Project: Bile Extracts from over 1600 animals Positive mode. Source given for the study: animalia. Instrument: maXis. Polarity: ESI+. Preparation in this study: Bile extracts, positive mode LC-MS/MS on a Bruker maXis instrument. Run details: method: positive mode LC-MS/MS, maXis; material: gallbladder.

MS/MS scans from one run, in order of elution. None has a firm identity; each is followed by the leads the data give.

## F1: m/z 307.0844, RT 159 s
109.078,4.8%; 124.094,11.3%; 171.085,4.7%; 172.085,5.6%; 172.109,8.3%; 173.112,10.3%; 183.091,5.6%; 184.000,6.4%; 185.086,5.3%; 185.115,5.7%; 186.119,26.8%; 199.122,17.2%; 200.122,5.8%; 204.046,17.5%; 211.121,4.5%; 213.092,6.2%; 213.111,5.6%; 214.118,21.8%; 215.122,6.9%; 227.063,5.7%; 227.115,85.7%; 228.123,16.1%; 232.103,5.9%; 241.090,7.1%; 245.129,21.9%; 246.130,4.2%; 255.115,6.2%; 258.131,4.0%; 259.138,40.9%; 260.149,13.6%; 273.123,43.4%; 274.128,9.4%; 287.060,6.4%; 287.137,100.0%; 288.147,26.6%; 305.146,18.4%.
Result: Ion formula probably C13H15N4O3S+. Much of the strong signal is not assigned to this ion.

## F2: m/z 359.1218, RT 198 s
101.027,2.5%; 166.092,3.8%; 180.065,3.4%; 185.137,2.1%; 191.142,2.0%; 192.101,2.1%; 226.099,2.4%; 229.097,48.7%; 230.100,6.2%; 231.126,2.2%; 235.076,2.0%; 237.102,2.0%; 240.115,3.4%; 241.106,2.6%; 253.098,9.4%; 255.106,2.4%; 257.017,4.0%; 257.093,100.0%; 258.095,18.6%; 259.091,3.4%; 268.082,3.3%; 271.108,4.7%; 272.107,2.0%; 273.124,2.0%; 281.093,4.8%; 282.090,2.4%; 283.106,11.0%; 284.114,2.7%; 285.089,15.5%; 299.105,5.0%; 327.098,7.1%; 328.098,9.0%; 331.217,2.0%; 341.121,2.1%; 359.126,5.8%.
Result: Tentative formulas, best first: C18H19N2O6+ (score 0.54, explains 88%). The first would be C18H18N2O6 as [M+H]+. Assuming C18H19N2O6+: peaks explained: 327.098 C17H15N2O5+, 285.089 C15H13N2O4+, 283.106 C16H15N2O3+, 281.093 C16H13N2O3+, 271.108 C15H15N2O3+, 257.093 C14H13N2O3+, 253.098 C15H13N2O2+, 229.097 C13H13N2O2+.

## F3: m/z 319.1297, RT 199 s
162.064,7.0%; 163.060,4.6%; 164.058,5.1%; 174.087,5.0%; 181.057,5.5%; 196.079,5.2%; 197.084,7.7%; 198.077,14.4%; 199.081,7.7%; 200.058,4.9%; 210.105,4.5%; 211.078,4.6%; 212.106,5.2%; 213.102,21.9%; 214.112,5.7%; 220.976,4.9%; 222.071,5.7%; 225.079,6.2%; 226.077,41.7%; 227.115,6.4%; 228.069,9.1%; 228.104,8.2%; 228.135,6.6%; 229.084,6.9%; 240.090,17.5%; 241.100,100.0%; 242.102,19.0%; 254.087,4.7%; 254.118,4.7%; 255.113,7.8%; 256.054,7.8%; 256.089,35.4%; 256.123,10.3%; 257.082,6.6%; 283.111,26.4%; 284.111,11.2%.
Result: Ion formula probably C16H19N2O5+. This ion alone may not settle the call. Much of the strong signal is not assigned to this ion.

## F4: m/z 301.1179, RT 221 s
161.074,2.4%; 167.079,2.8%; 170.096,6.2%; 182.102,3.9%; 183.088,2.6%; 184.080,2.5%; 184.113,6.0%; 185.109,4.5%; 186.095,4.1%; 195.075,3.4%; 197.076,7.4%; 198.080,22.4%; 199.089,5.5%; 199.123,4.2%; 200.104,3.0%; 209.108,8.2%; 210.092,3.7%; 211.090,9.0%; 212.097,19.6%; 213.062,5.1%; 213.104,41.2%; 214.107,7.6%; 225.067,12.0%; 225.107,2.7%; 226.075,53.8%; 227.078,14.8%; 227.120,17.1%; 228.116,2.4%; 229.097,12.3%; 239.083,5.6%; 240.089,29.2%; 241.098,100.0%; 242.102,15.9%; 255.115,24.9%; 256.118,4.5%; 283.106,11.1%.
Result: Ion C16H17N2O4+, likely [M+H]+ of C16H16N2O4; structure open.
Fragment ions: 283.106: C16H15N2O3+ (loss of H2O); 255.115: C15H15N2O2+ (loss of CH2O2); 241.098: C14H13N2O2+ (loss of C2H4O2); 239.083: C14H11N2O2+ (loss of C2H6O2); 229.097: C13H13N2O2+ (loss of C3H4O2); 225.067: C13H9N2O2+ (loss of C3H8O2); 209.108: C14H13N2+ (loss of C2H4O4); 199.123: C13H15N2+; 184.113: C13H14N+; 170.096: C12H12N+

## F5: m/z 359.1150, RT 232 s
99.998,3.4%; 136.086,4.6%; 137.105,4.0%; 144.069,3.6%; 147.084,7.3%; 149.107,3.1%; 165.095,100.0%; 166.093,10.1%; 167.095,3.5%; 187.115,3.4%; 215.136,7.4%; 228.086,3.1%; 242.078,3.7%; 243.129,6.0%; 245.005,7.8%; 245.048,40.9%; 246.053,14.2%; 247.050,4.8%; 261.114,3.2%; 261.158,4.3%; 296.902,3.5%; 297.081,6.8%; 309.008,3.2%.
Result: Tentatively Cc1c(C)c2c(c(C)c1OS(=O)(=O)O)CCC(C)(CCC(=O)O)O2 (C16H22O7S, [M+H]+). This scan alone may not settle the call.
Fragment ions: 297.081: C14H17O5S+ (loss of C2H6O2); 245.048: C10H13O5S+; 165.095: C7H17O2S+; 147.084: C7H15OS+
Ranked candidates for C16H22O7S [M+H]+: Cc1c(C)c2c(c(C)c1OS(=O)(=O)O)CCC(C)(CCC(=O)O)O2 0.56; Cc1c(C)c(OS(=O)(=O)O)c(C)c(CCC2(C)CCC(=O)O2)c1O 0.07; something else 0.37

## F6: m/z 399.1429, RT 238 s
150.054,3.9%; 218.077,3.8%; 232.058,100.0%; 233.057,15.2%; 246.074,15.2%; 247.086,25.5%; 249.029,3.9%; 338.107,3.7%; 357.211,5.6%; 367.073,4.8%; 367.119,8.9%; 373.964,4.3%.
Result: Not annotated.

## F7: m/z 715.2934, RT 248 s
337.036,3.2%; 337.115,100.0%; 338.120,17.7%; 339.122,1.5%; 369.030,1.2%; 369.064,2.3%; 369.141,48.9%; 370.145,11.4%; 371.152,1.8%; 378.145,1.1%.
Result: Tentative formulas, best first: C37H47O14+ (score 0.19, explains 100%).

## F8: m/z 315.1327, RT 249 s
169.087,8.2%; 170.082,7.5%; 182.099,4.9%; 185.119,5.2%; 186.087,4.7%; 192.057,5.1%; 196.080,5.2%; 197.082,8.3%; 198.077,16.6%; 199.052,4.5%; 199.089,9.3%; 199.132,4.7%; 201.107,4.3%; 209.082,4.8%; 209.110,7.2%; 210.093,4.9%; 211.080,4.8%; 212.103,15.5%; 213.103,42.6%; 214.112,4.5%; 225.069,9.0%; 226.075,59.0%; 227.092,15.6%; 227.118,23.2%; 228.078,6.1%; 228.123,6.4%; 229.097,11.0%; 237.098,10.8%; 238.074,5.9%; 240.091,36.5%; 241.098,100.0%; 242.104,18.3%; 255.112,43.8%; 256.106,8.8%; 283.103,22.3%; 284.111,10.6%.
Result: Ion C17H19N2O4+, likely [M+H]+ of C17H18N2O4; structure open.
Fragment ions: 255.112: C15H15N2O2+ (loss of C2H4O2); 241.098: C14H13N2O2+ (loss of C3H6O2); 229.097: C13H13N2O2+ (loss of C4H6O2); 227.118: C14H15N2O+ (loss of C3H4O3); 213.103: C13H13N2O+; 209.082: C11H13O4+; 198.077: C9H12NO4+; 197.082: C10H13O4+; 170.082: C8H12NO3+; 169.087: C9H13O3+

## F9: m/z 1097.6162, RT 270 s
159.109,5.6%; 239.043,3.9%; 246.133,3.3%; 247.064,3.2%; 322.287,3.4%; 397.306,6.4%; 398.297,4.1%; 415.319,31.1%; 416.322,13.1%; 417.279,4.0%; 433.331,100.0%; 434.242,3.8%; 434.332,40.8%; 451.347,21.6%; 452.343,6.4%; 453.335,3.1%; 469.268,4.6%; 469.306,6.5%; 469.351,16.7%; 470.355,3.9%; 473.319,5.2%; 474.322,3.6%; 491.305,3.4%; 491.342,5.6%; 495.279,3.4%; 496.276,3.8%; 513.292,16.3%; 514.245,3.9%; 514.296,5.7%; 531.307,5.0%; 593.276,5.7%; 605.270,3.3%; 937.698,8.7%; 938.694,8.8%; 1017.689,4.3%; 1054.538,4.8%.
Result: Ion formula probably C54H97O18S2+.
Fragment ions: 491.342: C26H51O6S+; 469.306: C33H41O2+; 451.347: C24H51O5S+; 415.319: C27H43O3+

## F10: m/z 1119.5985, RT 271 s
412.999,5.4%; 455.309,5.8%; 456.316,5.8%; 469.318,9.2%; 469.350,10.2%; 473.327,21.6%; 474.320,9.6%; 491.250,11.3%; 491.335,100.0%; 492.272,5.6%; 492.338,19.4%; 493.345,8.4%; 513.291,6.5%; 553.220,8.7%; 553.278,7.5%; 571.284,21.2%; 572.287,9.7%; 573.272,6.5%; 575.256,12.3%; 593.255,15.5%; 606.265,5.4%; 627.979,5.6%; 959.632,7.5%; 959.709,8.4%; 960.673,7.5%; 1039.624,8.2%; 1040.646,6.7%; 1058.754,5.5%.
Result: Ion formula probably C54H96NaO18S2+. This scan alone may not settle the call.
Fragment ions: 455.309: C27H44NaO4+

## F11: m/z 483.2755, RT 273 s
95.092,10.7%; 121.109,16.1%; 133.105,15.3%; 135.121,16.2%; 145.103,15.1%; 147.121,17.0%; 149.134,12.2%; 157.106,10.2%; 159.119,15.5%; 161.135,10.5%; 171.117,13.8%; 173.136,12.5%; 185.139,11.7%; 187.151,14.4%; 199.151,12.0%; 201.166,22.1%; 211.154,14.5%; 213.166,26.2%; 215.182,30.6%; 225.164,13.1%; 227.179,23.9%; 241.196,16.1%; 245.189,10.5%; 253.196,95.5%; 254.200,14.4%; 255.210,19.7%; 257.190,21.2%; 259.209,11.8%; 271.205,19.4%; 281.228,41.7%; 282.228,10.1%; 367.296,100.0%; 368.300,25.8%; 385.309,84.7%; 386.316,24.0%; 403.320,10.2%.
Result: Ion C26H43O6S+, likely [M+H-2H2O]+ of C26H46O8S; structure open. Likely class: Steroids and steroid derivatives.
Fragment ions: 403.320: C26H43O3+ (loss of SO3); 385.309: C26H41O2+ (loss of H2O4S); 271.205: C19H27O+; 259.209: C15H31OS+; 257.190: C18H25O+; 255.210: C19H27+; 245.189: C17H25O+; 227.179: C17H23+; 225.164: C17H21+; 215.182: C13H27S+; 213.166: C13H25S+; 201.166: C12H25S+; 199.151: C12H23S+; 187.151: C11H23S+; 173.136: C10H21S+; 171.117: C13H15+; 161.135: C9H21S+; 159.119: C9H19S+; 147.121: C8H19S+; 145.103: C8H17S+; 133.105: C7H17S+

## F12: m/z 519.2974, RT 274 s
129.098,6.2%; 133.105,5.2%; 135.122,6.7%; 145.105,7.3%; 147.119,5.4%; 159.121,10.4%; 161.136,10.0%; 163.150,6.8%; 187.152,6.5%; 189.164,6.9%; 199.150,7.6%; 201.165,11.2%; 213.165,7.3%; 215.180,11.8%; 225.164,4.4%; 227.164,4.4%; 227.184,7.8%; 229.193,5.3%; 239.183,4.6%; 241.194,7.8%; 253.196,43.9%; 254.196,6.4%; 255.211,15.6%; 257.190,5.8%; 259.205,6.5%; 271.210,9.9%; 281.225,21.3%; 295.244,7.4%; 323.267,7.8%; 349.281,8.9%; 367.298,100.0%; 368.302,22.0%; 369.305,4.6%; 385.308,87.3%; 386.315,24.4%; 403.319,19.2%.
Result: The ion is C26H47O8S+. Much of the strong signal is not assigned to this ion.

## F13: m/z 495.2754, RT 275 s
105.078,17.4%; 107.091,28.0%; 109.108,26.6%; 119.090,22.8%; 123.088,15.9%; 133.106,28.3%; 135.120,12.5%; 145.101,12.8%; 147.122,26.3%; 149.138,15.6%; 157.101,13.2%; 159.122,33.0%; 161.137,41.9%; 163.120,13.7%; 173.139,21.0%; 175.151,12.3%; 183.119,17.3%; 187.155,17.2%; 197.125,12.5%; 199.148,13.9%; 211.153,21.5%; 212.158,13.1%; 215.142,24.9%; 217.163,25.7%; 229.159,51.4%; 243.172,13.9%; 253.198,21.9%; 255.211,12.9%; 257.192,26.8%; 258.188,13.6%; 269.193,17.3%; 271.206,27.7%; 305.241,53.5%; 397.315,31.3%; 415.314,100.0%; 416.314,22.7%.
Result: Ion formula probably C27H43O6S+. This scan alone may not settle the call.
Fragment ions: 269.193: C16H29OS+; 253.198: C16H29S+; 243.172: C17H23O+; 229.159: C16H21O+; 217.163: C12H25OS+; 215.142: C15H19O+; 211.153: C13H23S+; 199.148: C15H19+; 183.119: C11H19S+; 175.151: C10H23S+; 161.137: C9H21S+; 157.101: C12H13+; 145.101: C11H13+; 133.106: C7H17S+; 119.090: C6H15S+

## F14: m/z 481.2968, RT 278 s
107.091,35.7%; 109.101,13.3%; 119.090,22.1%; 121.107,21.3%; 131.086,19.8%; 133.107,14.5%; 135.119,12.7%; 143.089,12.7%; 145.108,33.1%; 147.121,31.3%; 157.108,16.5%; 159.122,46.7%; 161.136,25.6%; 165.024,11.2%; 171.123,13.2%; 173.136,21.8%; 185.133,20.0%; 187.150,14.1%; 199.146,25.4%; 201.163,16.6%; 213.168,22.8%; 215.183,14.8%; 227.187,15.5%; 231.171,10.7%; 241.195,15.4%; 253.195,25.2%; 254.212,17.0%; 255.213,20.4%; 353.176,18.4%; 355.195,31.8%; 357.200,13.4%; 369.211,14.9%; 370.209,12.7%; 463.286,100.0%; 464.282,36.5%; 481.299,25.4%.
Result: Ion C27H45O5S+, likely [M+H-2H2O]+ of C27H48O7S; structure open. Likely class: Steroids and steroid derivatives. This scan alone may not settle the call.
Fragment ions: 481.299: C27H45O5S+ precursor; 463.286: C27H43O4S+ (loss of H2O); 369.211: C20H33O4S+; 355.195: C19H31O4S+; 353.176: C19H29O4S+; 253.195: C19H25+; 241.195: C18H25+; 215.183: C13H27S+; 213.168: C13H25S+; 201.163: C15H21+; 199.146: C15H19+; 187.150: C11H23S+; 185.133: C14H17+; 173.136: C10H21S+; 161.136: C9H21S+; 147.121: C8H19S+; 143.089: C8H15S+; 131.086: C10H11+; 109.101: C8H13+

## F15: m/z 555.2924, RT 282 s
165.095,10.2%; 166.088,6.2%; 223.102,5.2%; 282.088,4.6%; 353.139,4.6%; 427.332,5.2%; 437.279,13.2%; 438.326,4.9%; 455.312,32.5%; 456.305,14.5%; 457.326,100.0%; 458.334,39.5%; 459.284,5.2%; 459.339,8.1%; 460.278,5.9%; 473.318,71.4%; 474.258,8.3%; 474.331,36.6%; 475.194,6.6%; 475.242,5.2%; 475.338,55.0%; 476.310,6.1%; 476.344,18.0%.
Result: [M+Na]+ of C27H48O8S; a weak lead is CC(CCCC(C)(O)COS(=O)(=O)O)C1CCC2C3C(O)CC4CC(O)CCC4(C)C3CC(O)C12C or something close to it. Likely class: Steroids and steroid derivatives.
Fragment ions: 475.338: C27H48NaO5+ (loss of SO3); 457.326: C27H46NaO4+ (loss of H2O4S); 353.139: C16H26NaO5S+; 165.095: C7H17O2S+
